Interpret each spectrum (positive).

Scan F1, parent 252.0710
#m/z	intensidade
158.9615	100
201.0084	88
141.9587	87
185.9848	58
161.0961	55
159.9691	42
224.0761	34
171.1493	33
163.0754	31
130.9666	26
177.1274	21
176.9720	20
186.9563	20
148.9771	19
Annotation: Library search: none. Formula: undetermined. Mass differences fit CO to 224.0761.

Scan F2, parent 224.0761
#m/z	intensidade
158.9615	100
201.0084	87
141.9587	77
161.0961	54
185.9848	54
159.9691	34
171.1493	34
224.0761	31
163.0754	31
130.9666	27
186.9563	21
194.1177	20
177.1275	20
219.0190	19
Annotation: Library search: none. Formula: undetermined.

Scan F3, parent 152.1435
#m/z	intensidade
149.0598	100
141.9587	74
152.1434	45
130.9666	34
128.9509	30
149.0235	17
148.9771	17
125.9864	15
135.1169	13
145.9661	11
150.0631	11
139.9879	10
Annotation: Ion formula C10H18N+; adduct and structure open. Much of the strong signal is not assigned to this ion.

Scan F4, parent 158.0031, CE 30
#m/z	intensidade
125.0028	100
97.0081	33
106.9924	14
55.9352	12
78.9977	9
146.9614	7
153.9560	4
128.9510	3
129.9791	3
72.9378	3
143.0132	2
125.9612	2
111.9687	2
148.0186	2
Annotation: Reads as inorganic or metal-containing ion. A better scan would help confirm this. Estimated probability 0.78.

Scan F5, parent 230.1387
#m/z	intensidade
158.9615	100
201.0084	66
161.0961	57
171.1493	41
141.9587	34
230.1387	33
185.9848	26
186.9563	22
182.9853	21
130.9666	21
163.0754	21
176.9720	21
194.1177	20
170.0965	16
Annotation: Ion formula probably C11H20NO4+. Much of the strong signal is not assigned to this ion.

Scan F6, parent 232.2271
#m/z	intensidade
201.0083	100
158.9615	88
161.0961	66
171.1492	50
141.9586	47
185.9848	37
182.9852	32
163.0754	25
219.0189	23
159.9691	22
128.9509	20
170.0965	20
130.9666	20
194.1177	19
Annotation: Ion formula C13H30NO2+; adduct and structure open. A better scan would help confirm this. Much of the strong signal is not assigned to this ion.

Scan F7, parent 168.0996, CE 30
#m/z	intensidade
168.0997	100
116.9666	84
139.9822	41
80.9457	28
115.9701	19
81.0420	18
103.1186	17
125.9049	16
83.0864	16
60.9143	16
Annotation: Ion formula C7H15NNaO2+; adduct and structure open. Another ion of the same compound would help confirm this. Much of the strong signal is not assigned to this ion.

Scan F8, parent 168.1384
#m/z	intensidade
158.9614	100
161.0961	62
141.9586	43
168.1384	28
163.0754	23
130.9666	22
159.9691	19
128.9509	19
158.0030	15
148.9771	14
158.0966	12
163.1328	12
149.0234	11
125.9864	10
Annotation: Ion formula probably C10H18NO+. Much of the strong signal is not assigned to this ion.

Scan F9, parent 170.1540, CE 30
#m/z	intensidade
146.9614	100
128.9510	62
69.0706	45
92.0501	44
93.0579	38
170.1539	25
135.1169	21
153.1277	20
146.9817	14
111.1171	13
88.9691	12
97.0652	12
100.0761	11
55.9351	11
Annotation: Ion C10H20NO+, likely [M+H]+ of C10H19NO; structure open.

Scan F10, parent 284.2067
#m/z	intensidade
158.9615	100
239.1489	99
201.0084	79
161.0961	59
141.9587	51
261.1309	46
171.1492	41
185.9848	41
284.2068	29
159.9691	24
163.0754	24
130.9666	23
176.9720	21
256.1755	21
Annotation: Ion formula C12H30NO6+; adduct and structure open. A better scan would help confirm this. Much of the strong signal is not assigned to this ion.

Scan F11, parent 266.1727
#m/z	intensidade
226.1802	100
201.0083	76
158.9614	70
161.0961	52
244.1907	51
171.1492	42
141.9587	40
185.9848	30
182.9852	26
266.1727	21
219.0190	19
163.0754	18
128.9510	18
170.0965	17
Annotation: Ion formula C13H25NNaO3+; adduct and structure open. Another ion of the same compound would help confirm this. Much of the strong signal is not assigned to this ion.

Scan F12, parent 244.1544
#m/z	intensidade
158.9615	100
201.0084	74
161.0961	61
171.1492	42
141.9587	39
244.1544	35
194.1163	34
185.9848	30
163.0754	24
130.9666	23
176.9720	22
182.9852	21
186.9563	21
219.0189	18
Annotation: Ion formula C12H22NO4+; adduct and structure open. A better scan would help confirm this. Much of the strong signal is not assigned to this ion.

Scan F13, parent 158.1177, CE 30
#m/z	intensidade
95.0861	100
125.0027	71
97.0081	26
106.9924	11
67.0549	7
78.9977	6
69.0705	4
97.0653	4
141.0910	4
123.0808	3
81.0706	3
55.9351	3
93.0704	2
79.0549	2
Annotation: Ion formula C8H16NO2+; adduct and structure open.

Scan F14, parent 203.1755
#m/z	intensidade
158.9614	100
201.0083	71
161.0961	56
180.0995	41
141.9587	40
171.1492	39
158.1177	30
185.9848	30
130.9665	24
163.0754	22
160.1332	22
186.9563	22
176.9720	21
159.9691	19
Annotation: Ion formula probably C10H23N2O2+. A better scan would help confirm this. Much of the strong signal is not assigned to this ion.

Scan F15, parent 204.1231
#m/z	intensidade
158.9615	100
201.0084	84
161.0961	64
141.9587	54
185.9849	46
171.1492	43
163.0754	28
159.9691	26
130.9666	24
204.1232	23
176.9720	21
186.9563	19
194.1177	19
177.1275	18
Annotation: Ion formula probably C9H18NO4+. Much of the strong signal is not assigned to this ion.

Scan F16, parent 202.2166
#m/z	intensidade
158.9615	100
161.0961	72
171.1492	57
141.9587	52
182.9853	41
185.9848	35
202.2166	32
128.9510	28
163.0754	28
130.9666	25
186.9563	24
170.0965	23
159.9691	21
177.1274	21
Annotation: Ion formula probably C12H28NO+. Much of the strong signal is not assigned to this ion.

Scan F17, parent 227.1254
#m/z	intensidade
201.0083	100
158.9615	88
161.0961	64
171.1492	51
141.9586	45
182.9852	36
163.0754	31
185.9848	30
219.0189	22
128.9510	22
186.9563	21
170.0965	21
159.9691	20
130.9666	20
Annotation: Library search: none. Formula: undetermined.

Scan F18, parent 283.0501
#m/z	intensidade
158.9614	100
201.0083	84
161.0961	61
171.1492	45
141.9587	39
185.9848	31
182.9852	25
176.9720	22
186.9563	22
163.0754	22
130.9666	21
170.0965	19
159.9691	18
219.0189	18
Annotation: Reads as inorganic or metal-containing ion. A better scan would help confirm this. Estimated probability 0.78.

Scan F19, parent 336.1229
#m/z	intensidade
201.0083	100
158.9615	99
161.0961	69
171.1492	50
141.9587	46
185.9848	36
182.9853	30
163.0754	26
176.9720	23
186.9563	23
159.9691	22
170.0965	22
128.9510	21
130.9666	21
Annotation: Likely iron adduct ion: FeC13H28O6+. Estimated probability 0.58.

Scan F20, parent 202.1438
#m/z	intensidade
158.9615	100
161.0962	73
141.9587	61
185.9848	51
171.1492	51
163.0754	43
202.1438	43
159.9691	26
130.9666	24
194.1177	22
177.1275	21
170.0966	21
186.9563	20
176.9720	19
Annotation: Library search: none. Formula: undetermined.

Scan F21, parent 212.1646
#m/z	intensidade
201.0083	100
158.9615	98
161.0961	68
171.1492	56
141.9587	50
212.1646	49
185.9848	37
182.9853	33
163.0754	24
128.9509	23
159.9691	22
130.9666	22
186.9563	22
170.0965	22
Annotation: Ion formula probably C12H22NO2+. Much of the strong signal is not assigned to this ion.

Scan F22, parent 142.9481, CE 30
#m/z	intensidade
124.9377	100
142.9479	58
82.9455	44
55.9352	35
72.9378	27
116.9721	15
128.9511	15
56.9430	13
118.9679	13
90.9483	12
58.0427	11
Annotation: Reads as inorganic or metal-containing ion. Estimated probability 0.65.

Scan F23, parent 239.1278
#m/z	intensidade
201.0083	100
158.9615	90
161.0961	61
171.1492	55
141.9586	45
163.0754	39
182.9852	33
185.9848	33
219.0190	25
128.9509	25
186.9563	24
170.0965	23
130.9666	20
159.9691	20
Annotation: Likely calcium adduct ion: CaC8H22N3ONa+. Estimated probability 0.65.

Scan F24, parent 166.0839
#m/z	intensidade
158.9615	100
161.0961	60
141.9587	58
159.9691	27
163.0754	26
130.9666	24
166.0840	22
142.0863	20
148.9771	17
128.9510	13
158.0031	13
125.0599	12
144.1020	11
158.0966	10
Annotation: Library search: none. Formula: undetermined. Small ions: 142.0863 C7H12NO2+.

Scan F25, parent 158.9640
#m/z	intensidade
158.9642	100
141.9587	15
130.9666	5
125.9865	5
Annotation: Reads as inorganic or metal-containing ion. A better scan would help confirm this. Estimated probability 0.78.

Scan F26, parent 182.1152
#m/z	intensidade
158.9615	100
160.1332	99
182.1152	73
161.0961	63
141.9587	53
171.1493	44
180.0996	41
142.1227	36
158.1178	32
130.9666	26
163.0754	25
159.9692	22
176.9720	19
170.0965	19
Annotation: Ion formula C8H17NNaO2+; adduct and structure open. Another ion of the same compound would help confirm this. Much of the strong signal is not assigned to this ion.

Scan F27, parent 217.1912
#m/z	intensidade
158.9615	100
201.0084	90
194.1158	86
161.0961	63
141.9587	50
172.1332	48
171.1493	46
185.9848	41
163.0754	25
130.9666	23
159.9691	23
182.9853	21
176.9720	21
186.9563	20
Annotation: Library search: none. Formula: undetermined. Mass differences fit C2H7N to 172.1332, C2H6O to 171.1493.

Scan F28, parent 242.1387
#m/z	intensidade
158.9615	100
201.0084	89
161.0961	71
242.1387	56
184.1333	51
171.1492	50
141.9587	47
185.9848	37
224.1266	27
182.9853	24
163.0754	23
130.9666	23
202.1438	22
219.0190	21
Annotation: Ion formula probably C12H20NO4+. Much of the strong signal is not assigned to this ion.

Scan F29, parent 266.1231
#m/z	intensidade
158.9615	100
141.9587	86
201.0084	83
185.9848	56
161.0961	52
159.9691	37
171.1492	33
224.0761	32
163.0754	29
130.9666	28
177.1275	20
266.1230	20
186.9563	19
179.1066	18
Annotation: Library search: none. Formula: undetermined. Mass differences fit C3H6 to 224.0761.
